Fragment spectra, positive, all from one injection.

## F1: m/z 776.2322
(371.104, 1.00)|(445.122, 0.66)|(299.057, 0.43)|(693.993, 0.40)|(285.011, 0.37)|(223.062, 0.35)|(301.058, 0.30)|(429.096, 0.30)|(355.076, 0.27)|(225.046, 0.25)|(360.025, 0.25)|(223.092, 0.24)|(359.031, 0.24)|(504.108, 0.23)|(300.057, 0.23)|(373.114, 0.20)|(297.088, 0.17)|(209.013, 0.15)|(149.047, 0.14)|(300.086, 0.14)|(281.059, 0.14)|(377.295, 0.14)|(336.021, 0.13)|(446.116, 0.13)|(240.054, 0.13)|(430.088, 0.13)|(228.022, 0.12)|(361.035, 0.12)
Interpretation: Likely siloxane background ion. This scan alone may not settle the call. It comes off at 12.8 min.

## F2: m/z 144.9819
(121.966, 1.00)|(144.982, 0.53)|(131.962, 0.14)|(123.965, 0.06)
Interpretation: Likely inorganic or metal-containing ion. It comes off at 13.2 min.

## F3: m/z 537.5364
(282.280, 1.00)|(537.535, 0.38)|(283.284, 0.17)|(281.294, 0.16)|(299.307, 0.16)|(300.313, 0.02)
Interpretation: [M+H]+ of C34H68N2O2; a weak lead is N-[2-(hexadecanoylamino)ethyl]hexadecanamide, CCCCCCCCCCCCCCCC(=O)NCCNC(=O)CCCCCCCCCCCCCCC or something close to it. Class: Fatty Acyls. It comes off at 13.3 min.
Chance of each structure for C34H68N2O2 [M+H]+: N-[2-(hexadecanoylamino)ethyl]hexadecanamide, CCCCCCCCCCCCCCCC(=O)NCCNC(=O)CCCCCCCCCCCCCCC: 68% | none of these: 32%
Peaks: 281.294 = C18H37N2+ | 282.280 = C18H36NO+ | 537.535 = precursor

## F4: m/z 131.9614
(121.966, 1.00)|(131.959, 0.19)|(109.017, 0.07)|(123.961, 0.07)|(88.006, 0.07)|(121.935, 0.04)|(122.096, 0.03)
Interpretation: Likely inorganic or metal-containing ion. This scan alone may not settle the call. It comes off at 13.4 min.

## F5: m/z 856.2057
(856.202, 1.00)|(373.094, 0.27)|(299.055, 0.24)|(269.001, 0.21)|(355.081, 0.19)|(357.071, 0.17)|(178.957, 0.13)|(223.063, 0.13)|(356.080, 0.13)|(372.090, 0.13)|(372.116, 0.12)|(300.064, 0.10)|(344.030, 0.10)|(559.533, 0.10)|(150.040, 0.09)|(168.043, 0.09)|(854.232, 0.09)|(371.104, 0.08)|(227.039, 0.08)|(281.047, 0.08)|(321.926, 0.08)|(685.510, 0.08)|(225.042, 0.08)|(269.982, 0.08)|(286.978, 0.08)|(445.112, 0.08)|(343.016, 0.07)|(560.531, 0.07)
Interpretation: Tentative composition C42H40NaO18+. The selected precursor is its M+1 isotope peak. It comes off at 13.4 min.

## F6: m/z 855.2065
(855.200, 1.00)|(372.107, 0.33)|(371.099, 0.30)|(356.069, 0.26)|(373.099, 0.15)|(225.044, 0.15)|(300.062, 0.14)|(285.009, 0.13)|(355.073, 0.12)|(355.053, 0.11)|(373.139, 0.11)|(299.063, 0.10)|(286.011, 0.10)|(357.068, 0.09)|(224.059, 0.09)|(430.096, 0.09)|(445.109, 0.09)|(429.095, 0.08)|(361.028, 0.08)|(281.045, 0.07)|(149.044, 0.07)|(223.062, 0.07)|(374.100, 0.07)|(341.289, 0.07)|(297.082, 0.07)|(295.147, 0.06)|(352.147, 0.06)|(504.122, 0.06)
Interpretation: Tentative composition C42H40NaO18+. This scan alone may not settle the call. It comes off at 13.4 min.
Peaks: 149.044 = C5H9O5+ | 281.045 = C16H9O5+ | 285.009 = C7H9O12+ | 297.082 = C10H17O10+ | 371.099 = C16H19O10+ | 373.139 = C22H22NaO4+ | 855.200 = precursor

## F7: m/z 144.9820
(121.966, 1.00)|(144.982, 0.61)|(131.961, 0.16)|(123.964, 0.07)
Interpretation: Likely inorganic or metal-containing ion. It comes off at 13.7 min.

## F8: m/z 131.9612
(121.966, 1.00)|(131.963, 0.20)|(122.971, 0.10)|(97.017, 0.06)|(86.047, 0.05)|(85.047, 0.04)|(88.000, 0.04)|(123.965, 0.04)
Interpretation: Likely inorganic or metal-containing ion. This scan alone may not settle the call. It comes off at 13.9 min.

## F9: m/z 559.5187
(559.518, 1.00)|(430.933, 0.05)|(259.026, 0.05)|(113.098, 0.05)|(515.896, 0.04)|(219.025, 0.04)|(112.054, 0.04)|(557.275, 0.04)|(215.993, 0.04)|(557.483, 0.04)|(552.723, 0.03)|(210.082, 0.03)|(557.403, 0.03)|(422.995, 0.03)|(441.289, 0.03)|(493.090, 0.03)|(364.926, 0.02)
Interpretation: Composition C34H68N2NaO2+; not identified further. This ion alone may not settle the call. It comes off at 14.2 min.

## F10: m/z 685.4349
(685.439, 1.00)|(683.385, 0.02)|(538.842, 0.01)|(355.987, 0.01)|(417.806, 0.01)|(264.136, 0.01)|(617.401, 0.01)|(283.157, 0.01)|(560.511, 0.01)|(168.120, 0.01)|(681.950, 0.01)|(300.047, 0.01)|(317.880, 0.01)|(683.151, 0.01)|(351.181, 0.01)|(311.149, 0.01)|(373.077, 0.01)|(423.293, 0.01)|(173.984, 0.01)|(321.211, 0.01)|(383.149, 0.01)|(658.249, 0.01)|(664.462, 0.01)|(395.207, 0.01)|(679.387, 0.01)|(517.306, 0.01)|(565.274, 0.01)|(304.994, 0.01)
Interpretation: Composition C42H63NaO4P+; not identified further. This ion alone may not settle the call. It comes off at 14.2 min.

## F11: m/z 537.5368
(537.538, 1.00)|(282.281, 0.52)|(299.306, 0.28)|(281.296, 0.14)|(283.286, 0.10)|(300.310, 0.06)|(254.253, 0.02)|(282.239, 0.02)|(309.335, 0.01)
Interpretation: Composition C34H69N2O2+; not identified further. This scan alone may not settle the call. It comes off at 14.3 min.

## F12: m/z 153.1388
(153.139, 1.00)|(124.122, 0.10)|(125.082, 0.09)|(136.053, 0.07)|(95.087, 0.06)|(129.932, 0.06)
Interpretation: Tentative composition C9H17N2+. It comes off at 14.4 min.

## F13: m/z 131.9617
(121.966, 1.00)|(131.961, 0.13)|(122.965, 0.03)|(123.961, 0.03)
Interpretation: Likely inorganic or metal-containing ion. This scan alone may not settle the call. It comes off at 14.4 min.

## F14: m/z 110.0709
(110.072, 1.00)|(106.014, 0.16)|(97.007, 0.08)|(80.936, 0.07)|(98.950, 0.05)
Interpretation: Tentative composition C5H8N3+. This scan alone may not settle the call. It comes off at 14.6 min.

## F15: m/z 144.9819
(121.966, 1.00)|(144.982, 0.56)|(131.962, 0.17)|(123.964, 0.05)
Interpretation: Likely inorganic or metal-containing ion. It comes off at 14.6 min.

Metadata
Mass spectrometer: maXis 4G
Run details: run type: blank
Dataset: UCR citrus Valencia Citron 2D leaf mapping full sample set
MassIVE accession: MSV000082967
